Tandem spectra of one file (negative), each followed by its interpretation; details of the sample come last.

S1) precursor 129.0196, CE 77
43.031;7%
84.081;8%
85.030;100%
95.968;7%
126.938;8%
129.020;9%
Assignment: C5H5O4-; most likely C5H6O4 as [M-H]-. No structure assigned. It comes off at 784 s.
Possible structures for C5H6O4 [M-H]- (probability): Itaconic acid, C=C(CC(=O)O)C(=O)O, p=30% | Citraconic acid, CC(=CC(=O)O)C(=O)O, p=9% | something else, p=61%
Peak formulas, by exact mass: m/z 85.030 C4H5O2- (CO2 lost) | m/z 129.020 C5H5O4- precursor

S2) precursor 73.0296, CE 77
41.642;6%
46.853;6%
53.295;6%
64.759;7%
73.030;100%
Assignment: Best ion formula, uncertain: C3H5O2-. This scan alone may not settle the call. It comes off at 784 s.

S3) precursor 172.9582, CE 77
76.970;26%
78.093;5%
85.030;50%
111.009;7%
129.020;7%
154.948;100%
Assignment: Likely inorganic or metal-containing ion. The spectrum may be mixed. It comes off at 785 s.

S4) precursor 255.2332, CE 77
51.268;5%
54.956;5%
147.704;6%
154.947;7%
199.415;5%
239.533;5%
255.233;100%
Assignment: Composition C16H31O2-; not identified further. This scan alone may not settle the call. It comes off at 785 s.

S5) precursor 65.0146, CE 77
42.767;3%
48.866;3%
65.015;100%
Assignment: Composition C3HN2-; not identified further. This scan alone may not settle the call. It comes off at 785 s.

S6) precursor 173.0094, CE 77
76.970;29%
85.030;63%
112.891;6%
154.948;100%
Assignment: Composition C6H5O6-; not identified further. Much of the strong signal is not assigned to this ion. It comes off at 786 s.

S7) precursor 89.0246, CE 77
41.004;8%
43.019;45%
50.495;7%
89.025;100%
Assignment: Composition C3H5O3-; not identified further. It comes off at 786 s.
Peak formulas, by exact mass: m/z 41.004 C2HO- (CH4O2 lost) | m/z 43.019 C2H3O- (CH2O2 lost) | m/z 89.025 C3H5O3- precursor

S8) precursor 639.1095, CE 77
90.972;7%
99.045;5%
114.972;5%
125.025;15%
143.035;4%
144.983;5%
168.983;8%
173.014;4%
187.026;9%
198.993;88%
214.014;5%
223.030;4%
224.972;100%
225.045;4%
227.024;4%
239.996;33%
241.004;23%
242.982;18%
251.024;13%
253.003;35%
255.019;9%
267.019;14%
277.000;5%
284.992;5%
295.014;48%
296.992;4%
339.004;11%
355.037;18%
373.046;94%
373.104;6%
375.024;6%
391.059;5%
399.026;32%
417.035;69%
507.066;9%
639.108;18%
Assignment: Best ion formula, uncertain: C26H23N8O8S2-. This scan alone may not settle the call. It comes off at 786 s.
Peak formulas, by exact mass: m/z 99.045 C5H7O2- | m/z 125.025 C6H5O3- | m/z 168.983 C4HN4O2S- | m/z 173.014 C4H5N4O2S- | m/z 214.014 C3H8N3O6S- | m/z 241.004 C7H5N4O4S- | m/z 339.004 C11H7N4O7S- | m/z 639.108 C26H23N8O8S2- precursor

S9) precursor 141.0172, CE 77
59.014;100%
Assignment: Best ion formula, uncertain: C4H6NaO4-. Another ion of the same compound would help confirm this. It comes off at 788 s.
Peak formulas, by exact mass: m/z 59.014 C2H3O2- (C2H3NaO2 lost)

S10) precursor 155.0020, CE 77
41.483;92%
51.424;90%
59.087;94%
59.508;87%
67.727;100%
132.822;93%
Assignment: Composition C3H7O5S-; not identified further. This scan alone may not settle the call. Much of the strong signal is not assigned to this ion. It comes off at 788 s.

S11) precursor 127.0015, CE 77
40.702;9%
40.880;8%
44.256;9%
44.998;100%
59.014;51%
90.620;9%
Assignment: Reads as salt cluster ion (C3H4O4Na-). It comes off at 788 s.

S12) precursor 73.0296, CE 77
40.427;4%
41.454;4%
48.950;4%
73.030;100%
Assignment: Composition C3H5O2-; not identified further. This scan alone may not settle the call. It comes off at 788 s.

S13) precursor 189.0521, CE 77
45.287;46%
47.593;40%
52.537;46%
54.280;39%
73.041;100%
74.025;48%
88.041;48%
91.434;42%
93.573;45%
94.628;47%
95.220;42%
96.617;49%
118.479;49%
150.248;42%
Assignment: Tentatively Glycyl-dl-aspartic acid, NCC(=O)NC(CC(=O)O)C(=O)O or a related isomer (C6H10N2O5, [M-H]-). Much of the strong signal is not assigned to this ion. It comes off at 788 s.

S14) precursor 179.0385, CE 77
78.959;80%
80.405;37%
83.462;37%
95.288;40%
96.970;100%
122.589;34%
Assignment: Likely inorganic or metal-containing ion. This scan alone may not settle the call. It comes off at 788 s.

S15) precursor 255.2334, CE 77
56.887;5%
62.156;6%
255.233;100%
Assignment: Best ion formula, uncertain: C16H31O2-. This scan alone may not settle the call. It comes off at 789 s.

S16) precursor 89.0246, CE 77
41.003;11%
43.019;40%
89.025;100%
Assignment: Composition C3H5O3-; not identified further. It comes off at 790 s.
Peak formulas, by exact mass: m/z 41.003 C2HO- (CH4O2 lost) | m/z 43.019 C2H3O- (CH2O2 lost) | m/z 89.025 C3H5O3- precursor

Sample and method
MS platform: Thermo Orbitrap Exploris 240
Run type: pooled QC
Run details: material: Bacterial cells
Project: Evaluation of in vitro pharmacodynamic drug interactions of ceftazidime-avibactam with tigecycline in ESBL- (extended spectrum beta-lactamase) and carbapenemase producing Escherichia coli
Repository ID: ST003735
